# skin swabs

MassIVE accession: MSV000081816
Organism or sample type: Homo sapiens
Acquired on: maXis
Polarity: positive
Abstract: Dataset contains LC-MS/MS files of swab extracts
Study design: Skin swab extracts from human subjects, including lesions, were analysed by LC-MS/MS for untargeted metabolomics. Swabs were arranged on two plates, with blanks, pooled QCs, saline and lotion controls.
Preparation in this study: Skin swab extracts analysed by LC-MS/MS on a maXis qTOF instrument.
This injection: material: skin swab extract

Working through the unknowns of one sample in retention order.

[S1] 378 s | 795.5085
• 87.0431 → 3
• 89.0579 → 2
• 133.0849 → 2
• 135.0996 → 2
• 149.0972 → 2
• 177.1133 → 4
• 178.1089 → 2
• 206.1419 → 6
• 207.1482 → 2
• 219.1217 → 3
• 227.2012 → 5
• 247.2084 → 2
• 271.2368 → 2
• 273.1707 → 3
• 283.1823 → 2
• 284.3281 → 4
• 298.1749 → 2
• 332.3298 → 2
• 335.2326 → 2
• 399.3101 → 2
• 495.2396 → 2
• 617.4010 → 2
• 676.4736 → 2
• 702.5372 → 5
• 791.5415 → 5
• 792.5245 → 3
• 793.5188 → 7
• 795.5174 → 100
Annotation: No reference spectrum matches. No formula scored well. Small ions: 135.0996 C6H15O3+, 89.0579 C4H9O2+, 87.0431 C4H7O2+.

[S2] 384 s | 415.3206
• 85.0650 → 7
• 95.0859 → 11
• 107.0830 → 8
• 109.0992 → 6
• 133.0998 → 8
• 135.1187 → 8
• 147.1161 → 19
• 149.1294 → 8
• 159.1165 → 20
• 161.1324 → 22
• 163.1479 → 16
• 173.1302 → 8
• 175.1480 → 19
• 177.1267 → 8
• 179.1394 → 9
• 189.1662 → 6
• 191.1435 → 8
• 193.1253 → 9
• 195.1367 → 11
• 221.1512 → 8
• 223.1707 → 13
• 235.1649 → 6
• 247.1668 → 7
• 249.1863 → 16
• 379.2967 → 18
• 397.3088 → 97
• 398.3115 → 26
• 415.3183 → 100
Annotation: Tentative composition C27H43O3+.

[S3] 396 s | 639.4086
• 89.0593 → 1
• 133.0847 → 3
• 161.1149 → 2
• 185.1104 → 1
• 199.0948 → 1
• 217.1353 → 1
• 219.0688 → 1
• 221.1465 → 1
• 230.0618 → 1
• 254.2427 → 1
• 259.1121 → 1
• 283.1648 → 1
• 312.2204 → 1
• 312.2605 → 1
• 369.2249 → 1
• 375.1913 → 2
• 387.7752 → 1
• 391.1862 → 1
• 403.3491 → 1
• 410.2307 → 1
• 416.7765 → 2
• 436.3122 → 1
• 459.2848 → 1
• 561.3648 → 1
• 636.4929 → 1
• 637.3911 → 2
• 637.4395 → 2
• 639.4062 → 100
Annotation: Tentative composition C33H60NaO10+. This ion alone may not settle the call.

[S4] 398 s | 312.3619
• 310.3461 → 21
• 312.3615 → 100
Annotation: Tentative composition C21H46N+. This scan alone may not settle the call.

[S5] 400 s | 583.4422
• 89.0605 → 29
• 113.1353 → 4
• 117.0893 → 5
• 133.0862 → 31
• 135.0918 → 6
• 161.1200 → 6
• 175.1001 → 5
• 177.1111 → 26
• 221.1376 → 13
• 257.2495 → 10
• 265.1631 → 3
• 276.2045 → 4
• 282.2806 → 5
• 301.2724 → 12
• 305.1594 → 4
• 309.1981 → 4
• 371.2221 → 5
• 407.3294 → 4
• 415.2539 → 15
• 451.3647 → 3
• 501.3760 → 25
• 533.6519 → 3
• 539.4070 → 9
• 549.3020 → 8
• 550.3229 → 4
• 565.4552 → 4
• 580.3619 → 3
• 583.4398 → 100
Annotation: [M+H]+ of C30H62O10; a weak lead is Polidocanol, CCCCCCCCCCCCOCCOCCOCCOCCOCCOCCOCCOCCOCCO or something close to it. Likely class: Organooxygen compounds.
Structure candidates for C30H62O10 [M+H]+, most likely first: 61% Polidocanol, CCCCCCCCCCCCOCCOCCOCCOCCOCCOCCOCCOCCOCCO | 6% CCCCCCCCCCCCC(O)COCCOCCOCCOCCOCCOCCOCCOCCO | 5% CCCCCCOCCOCCOCCOCCOCCOCCOCCOCCOCCOCCCCCC | 5% CCCCCCCOCCOCCOCCOCCOCCOCCOCCOCCOCCOCCCCC | 3% CCCCCCCCOCCOCCOCCOCCOCCOCCOCCOCCOCCOCCCC | 20% none of these

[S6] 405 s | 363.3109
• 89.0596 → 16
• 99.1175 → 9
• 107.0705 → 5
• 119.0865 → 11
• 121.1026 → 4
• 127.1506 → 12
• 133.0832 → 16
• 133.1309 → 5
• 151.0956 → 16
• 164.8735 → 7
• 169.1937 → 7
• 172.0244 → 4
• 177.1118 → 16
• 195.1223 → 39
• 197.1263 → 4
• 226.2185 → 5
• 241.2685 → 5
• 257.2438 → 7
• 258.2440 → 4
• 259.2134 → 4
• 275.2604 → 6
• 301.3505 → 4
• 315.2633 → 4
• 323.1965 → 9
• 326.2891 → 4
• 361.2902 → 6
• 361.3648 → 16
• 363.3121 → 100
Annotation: Main product ions: 195.1223 C8H19O5+, 151.0956 C6H15O4+. Tentative composition C20H43O5+. Likely class: Organooxygen compounds. Possibly formed in the source.

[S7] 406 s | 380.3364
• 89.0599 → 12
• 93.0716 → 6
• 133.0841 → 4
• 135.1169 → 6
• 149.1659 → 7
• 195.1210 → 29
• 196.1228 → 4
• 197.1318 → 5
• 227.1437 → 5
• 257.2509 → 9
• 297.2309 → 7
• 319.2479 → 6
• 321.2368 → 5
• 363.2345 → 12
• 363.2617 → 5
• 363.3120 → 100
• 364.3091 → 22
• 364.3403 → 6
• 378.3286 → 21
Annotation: Tentative composition C20H46NO5+.

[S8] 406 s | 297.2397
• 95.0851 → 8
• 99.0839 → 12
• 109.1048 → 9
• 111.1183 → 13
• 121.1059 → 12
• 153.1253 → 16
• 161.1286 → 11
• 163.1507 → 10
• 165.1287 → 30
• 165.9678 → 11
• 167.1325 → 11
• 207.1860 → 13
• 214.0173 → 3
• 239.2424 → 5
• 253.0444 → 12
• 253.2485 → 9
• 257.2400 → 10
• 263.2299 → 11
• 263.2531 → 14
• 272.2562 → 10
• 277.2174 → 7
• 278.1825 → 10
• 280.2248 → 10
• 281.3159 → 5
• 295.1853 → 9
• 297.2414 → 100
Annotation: Tentative composition C16H34NaO3+. This ion alone may not settle the call.

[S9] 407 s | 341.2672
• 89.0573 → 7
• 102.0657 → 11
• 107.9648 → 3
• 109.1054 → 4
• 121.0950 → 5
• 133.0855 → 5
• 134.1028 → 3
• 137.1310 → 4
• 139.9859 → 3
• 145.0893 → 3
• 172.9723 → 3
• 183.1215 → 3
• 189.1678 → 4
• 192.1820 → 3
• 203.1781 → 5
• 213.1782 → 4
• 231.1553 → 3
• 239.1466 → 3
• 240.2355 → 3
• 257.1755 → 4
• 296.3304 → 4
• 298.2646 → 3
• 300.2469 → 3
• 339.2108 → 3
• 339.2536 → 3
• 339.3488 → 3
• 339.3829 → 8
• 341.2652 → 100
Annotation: The ion is C18H38NaO4+. This ion alone may not settle the call.

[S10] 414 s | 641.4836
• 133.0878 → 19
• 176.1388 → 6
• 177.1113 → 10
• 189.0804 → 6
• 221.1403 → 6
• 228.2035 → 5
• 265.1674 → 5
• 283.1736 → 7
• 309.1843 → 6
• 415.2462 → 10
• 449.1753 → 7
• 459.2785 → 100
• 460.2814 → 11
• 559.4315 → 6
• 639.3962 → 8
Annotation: Tentative composition C33H69O11+. This ion alone may not settle the call.

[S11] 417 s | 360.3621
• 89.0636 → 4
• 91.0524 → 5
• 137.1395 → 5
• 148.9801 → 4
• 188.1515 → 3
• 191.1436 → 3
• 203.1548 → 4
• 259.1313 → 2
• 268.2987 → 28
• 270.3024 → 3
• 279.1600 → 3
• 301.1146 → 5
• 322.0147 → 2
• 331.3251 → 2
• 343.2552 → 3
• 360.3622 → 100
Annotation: Fragment formulas: 268.2987 C18H38N+, 91.0524 C7H7+. [M]+ of C25H46N; a weak lead is Cetalkonium, CCCCCCCCCCCCCCCC[N+](C)(C)Cc1ccccc1 or something close to it.

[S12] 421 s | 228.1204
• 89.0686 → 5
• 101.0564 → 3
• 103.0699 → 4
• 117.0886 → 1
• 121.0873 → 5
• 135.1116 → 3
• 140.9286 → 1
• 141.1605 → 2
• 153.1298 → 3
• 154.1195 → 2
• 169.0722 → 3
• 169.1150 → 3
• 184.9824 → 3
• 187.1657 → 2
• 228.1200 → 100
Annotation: The ion is C9H19NNaO4+. This ion alone may not settle the call.

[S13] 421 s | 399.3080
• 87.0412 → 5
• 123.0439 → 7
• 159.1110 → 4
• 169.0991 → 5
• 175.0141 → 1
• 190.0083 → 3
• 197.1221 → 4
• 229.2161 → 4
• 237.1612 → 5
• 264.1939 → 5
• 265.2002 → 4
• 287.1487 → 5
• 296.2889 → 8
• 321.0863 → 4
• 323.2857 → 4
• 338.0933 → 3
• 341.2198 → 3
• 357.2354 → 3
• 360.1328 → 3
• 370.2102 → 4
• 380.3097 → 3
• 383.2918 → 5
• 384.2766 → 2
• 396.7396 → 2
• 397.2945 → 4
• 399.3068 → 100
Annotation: Tentative composition C23H43O5+. This ion alone may not settle the call.

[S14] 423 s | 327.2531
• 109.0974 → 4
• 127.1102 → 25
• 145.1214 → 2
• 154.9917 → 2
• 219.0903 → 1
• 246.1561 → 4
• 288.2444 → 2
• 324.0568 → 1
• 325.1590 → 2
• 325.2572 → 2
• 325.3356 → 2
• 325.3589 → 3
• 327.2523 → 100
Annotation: The ion is C19H35O4+. This scan alone may not settle the call.

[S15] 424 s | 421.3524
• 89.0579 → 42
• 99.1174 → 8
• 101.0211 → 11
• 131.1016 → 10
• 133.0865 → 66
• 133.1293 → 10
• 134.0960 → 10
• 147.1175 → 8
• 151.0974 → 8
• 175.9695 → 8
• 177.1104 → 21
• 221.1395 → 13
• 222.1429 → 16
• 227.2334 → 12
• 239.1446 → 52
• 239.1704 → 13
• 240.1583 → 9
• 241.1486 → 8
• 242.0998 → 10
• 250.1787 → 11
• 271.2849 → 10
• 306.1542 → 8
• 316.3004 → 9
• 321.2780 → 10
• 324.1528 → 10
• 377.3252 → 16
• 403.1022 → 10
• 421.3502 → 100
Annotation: Assigned ions: 377.3252 C21H45O5+, 321.2780 C21H37O2+, 147.1175 C11H15+, 99.1174 C7H15+. C23H49O6+; most likely C23H48O6 as [M+H]+. No structure assigned.

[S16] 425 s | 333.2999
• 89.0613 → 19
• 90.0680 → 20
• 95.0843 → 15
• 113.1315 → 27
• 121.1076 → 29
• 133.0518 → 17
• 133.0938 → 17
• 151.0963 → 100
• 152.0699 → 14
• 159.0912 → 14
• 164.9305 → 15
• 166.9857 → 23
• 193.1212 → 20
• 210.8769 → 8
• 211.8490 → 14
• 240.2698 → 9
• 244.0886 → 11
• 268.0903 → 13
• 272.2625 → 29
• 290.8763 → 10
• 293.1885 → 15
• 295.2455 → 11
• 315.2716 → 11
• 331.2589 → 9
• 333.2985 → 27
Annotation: Tentative composition C19H41O4+. This scan alone may not settle the call.

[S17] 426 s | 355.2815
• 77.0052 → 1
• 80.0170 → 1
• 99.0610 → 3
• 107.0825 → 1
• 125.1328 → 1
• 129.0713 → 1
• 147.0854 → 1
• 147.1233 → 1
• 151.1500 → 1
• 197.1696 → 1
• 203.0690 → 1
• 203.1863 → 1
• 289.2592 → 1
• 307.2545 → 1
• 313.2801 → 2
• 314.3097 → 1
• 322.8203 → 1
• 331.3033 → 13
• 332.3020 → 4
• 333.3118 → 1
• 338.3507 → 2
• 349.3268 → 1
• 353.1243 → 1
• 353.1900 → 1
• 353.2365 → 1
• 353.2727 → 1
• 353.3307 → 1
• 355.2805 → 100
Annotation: Tentative composition C21H39O4+. This scan alone may not settle the call.

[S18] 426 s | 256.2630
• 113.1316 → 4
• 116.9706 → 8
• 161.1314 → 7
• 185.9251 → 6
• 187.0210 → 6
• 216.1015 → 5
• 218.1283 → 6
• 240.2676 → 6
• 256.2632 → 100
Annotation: Tentative composition C16H34NO+.

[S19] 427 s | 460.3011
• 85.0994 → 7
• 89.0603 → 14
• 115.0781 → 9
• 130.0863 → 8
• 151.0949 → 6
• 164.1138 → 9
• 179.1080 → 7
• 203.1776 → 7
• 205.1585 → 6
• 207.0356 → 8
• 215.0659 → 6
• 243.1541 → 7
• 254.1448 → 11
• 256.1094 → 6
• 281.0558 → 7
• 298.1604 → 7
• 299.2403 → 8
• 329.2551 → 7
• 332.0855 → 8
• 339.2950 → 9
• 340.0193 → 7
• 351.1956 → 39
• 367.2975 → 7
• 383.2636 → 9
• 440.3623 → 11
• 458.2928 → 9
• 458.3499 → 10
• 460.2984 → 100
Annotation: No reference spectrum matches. No formula scored well. Small ions: 89.0603 C4H9O2+, 85.0994 C6H13+.
